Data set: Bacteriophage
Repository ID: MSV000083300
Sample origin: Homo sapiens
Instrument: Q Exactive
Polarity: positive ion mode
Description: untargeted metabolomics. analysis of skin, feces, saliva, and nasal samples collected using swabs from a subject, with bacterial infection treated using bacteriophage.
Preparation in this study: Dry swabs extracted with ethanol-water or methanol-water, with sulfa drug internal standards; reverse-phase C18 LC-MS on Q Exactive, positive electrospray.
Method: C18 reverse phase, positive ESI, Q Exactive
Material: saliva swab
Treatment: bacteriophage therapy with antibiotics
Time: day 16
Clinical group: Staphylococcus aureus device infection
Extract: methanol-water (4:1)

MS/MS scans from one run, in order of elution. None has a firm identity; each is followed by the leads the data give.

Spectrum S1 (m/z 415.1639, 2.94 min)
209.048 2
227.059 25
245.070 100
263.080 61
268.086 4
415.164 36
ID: No confident match or formula.

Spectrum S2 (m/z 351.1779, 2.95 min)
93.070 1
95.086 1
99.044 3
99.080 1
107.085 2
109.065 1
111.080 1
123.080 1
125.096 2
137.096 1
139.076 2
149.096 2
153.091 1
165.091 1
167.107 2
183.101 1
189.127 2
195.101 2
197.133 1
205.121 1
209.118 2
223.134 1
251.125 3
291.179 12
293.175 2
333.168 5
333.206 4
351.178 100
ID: Precursor loses H2O to 333.168. Peaks explained: 333.168 C17H26NaO5+, 251.125 C12H20NaO4+, 99.044 C5H7O2+. Likely formula C17H28O6 ([M+Na]+, ion C17H28NaO6+). (p = 0.87)

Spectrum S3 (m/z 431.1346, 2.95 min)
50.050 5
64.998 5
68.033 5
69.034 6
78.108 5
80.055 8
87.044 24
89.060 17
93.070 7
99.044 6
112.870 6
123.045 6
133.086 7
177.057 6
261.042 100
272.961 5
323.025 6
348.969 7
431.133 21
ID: Best ion formula, uncertain: C22H23O9+. A better scan would help confirm this. Some main peaks are unassigned, so the spectrum may be mixed.
